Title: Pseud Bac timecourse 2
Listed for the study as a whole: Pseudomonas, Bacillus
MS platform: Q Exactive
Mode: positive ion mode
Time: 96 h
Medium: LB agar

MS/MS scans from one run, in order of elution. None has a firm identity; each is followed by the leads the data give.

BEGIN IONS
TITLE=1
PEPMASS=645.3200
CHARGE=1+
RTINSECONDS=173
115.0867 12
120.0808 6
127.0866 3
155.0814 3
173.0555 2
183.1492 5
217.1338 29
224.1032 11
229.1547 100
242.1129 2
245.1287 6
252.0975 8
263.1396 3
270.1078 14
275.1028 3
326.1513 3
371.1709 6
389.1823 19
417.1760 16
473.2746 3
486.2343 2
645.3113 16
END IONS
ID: By mass alone: 120.0808 C8H10N+, 115.0867 C5H11N2O+.

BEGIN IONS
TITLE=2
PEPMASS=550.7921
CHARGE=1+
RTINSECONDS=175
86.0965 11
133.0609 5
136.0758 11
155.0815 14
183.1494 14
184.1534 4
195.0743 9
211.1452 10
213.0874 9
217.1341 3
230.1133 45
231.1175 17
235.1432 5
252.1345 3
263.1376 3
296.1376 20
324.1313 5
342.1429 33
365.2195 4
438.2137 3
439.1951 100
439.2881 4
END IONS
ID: By mass alone: 155.0815 C7H11N2O2+, 136.0758 C8H10NO+, 86.0965 C5H12N+.

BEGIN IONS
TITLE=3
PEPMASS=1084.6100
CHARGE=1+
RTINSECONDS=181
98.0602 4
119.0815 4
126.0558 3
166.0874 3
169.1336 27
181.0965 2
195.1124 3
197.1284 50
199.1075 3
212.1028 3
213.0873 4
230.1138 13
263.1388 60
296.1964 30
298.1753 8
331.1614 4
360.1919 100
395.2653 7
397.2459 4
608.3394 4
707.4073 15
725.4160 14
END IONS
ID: Fragments: 263.1388 C14H19N2O3+, 197.1284 C10H17N2O2+. [M+H]+ of C52H81N11O14; a weak lead is CC(C)C(NC(=O)C(NC(=O)C1CCCN1C(=O)C(NC(=O)C(CCC(N)=O)NC(=O)C(N)C(C)O)C(C)O)C(C)C)C(=O)NC(C(=O)N1CCCC1C(=O)N1CCCC1C(=O)NC(Cc1ccccc1)C(=O)O)C(C)C or something close to it. Class: Carboxylic acids and derivatives.
Chance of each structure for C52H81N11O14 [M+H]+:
- CC(C)C(NC(=O)C(NC(=O)C1CCCN1C(=O)C(NC(=O)C(CCC(N)=O)NC(=O)C(N)C(C)O)C(C)O)C(C)C)C(=O)NC(C(=O)N1CCCC1C(=O)N1CCCC1C(=O)NC(Cc1ccccc1)C(=O)O)C(C)C 0.35
- something else 0.65

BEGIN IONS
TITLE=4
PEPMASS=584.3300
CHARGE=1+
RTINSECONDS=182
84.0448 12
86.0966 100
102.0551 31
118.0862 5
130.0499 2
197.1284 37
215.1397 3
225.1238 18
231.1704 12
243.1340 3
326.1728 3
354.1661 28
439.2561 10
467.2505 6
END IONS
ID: Ion C27H46N5O9+, likely [M+H]+ of C27H45N5O9; structure open.
Chance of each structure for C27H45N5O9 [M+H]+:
- CCC(C)C(NC(=O)C1CCC(=O)N1)C(=O)NC(CCC(=O)O)C(=O)NC(C(=O)NC(C(=O)O)C(C)C)C(C)CC (in silico) 0.15
- something else 0.85

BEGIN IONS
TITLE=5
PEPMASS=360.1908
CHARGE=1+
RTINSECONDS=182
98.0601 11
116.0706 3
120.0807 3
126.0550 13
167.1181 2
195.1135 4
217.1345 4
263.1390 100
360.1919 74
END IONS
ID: Peaks explained: 263.1390 C14H19N2O3+, 217.1345 C13H17N2O+, 126.0550 C6H8NO2+, 98.0601 C5H8NO+. [M+H]+ of C19H25N3O4; a weak lead is Pro-Pro-Phe, O=C(O)C(Cc1ccccc1)NC(=O)C1CCCN1C(=O)C1CCCN1 or something close to it. Class: Polypeptides.
Chance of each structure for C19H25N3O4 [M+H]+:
- Pro-Pro-Phe, O=C(O)C(Cc1ccccc1)NC(=O)C1CCCN1C(=O)C1CCCN1 0.34
- Pro-Phe-Pro, O=C(NC(Cc1ccccc1)C(=O)N1CCCC1C(=O)O)C1CCCN1 0.09
- something else 0.57

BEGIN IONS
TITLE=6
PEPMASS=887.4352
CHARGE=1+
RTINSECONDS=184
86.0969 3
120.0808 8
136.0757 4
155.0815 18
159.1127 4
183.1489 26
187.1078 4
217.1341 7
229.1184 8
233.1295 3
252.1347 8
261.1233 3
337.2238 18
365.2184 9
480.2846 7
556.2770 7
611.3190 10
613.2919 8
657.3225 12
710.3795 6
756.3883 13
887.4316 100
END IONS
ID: By mass alone: 155.0815 C7H11N2O2+, 136.0757 C8H10NO+, 120.0808 C8H10N+.

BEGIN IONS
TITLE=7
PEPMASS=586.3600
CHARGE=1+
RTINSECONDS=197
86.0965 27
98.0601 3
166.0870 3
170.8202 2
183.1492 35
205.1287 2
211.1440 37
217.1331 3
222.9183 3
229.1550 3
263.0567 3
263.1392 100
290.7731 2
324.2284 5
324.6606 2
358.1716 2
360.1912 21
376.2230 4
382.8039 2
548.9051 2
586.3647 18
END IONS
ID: [M+H]+ of C31H47N5O6; a weak lead is CC(C)CC(N)C(=O)N1CCCC1C(=O)NC(CC(C)C)C(=O)N1CCCC1C(=O)NC(Cc1ccccc1)C(=O)O or something close to it.
Chance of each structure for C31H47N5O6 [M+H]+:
- CC(C)CC(N)C(=O)N1CCCC1C(=O)NC(CC(C)C)C(=O)N1CCCC1C(=O)NC(Cc1ccccc1)C(=O)O 0.34
- something else 0.66

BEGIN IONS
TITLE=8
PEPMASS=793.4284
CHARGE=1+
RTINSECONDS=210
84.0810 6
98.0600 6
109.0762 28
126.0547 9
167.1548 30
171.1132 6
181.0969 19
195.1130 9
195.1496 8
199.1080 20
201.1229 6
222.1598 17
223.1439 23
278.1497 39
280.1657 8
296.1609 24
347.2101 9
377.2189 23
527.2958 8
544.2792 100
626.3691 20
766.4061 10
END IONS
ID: By mass alone: 167.1548 C10H19N2+, 109.0762 C6H9N2+, 84.0810 C5H10N+.

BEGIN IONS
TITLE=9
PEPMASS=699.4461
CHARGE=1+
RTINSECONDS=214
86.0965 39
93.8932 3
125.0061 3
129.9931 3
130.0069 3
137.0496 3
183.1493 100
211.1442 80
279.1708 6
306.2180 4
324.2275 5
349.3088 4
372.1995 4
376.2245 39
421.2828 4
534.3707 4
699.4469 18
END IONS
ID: Ion C37H59N6O7+, likely [M+H]+ of C37H58N6O7; structure open.

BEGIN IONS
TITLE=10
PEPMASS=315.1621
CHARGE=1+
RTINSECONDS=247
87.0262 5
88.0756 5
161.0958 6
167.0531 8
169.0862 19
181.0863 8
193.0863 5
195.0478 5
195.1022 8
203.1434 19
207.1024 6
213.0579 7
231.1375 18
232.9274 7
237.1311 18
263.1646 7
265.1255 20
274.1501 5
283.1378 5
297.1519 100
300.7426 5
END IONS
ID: Neutral losses: H2O to 297.1519. Candidate ion formulas, none certain: C16H27O4S+ 0.32.

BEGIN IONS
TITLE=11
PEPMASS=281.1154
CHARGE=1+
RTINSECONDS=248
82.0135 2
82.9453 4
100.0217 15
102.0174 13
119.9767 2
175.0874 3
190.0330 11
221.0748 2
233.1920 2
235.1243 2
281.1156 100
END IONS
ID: Tentative composition C16H18NaO3+. This ion alone may not settle the call.

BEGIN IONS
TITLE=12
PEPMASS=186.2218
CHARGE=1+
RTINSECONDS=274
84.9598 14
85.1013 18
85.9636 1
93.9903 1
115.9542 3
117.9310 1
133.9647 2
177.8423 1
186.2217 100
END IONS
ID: Ion formula C12H28N+; adduct and structure open.

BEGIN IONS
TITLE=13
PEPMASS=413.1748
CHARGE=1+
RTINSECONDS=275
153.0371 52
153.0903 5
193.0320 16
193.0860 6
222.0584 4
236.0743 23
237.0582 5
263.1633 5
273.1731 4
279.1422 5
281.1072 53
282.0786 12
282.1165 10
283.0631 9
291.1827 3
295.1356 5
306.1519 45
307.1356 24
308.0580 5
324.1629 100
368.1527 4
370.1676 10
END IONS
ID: Candidate ion formulas, none certain: C19H29N2O6S+ 0.23.

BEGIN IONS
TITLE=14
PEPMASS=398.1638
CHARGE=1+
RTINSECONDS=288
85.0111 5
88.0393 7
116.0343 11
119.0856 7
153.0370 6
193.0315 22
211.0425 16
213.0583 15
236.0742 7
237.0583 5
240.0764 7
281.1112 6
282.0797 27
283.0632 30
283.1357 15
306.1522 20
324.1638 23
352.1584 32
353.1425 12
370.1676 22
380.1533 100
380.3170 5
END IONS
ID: Neutral losses: H2O to 380.1533, CH3NO to 353.1425, CH2O2 to 352.1584, C2H2O3 to 324.1638. Tentative composition C19H28NO6S+.

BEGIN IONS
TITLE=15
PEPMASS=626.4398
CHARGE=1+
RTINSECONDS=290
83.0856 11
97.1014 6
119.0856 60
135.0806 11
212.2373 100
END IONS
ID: By mass alone: 135.0806 C9H11O+, 119.0856 C9H11+, 83.0856 C6H11+. Candidate ion formulas, none certain: C31H65NO9P+ 0.46; C38H60NO6+ 0.10.

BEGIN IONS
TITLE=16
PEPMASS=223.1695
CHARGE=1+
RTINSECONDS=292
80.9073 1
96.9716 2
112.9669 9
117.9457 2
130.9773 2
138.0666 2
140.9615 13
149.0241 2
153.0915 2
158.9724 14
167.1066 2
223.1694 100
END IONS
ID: Neutral losses: C4H8 to 167.1066. By mass alone: 153.0915 C9H13O2+.

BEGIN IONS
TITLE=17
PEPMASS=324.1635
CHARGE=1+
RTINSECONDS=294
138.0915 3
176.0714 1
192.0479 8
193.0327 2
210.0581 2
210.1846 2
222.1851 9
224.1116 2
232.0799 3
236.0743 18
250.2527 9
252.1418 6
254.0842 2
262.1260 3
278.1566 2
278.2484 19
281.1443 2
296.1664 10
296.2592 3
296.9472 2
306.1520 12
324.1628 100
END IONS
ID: Neutral losses: H2O to 306.1520. Ion C17H26NO3S+, likely [M+H]+ of C17H25NO3S; structure open. This scan alone may not settle the call.

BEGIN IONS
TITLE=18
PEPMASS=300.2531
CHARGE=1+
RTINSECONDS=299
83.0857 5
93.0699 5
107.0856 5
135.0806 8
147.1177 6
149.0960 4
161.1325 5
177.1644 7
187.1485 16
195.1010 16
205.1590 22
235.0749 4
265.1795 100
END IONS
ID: By mass alone: 83.0857 C6H11+.

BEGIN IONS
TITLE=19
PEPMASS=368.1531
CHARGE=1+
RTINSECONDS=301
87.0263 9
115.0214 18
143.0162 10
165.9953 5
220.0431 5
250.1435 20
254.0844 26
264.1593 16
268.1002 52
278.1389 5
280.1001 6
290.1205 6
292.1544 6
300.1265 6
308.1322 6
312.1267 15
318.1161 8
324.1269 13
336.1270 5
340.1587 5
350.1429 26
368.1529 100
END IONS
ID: Neutral losses: H2O to 350.1429, CH4O to 336.1270, C2H4O2 to 308.1322. Fragments: 268.1002 C13H18NO3S+, 254.0844 C12H16NO3S+. Ion C18H26NO5S+, likely [M+H]+ of C18H25NO5S; structure open.

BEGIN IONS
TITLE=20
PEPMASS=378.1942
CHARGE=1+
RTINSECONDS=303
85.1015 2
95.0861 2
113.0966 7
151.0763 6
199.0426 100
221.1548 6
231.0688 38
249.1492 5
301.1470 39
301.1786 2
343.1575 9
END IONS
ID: By mass alone: 113.0966 C7H13O+. Candidate ion formulas, none certain: C20H29ClN3O2+ 0.57; C19H29N3O3P+ 0.11. Top candidate: [M+H]+ of C20H28ClN3O2.

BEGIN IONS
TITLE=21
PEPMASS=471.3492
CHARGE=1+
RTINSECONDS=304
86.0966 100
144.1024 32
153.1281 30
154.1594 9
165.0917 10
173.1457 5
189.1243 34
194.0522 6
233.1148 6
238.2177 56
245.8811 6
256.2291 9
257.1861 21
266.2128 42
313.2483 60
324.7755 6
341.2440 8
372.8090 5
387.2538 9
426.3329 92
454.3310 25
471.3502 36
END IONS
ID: By mass alone: 153.1281 C10H17O+, 144.1024 C7H14NO2+, 86.0966 C5H12N+.

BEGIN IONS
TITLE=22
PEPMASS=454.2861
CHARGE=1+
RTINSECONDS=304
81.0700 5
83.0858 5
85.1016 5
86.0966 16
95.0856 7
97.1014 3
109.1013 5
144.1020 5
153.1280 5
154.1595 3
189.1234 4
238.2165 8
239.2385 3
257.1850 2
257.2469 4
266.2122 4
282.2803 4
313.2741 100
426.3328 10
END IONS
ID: By mass alone: 95.0856 C7H11+, 86.0966 C5H12N+, 83.0858 C6H11+.
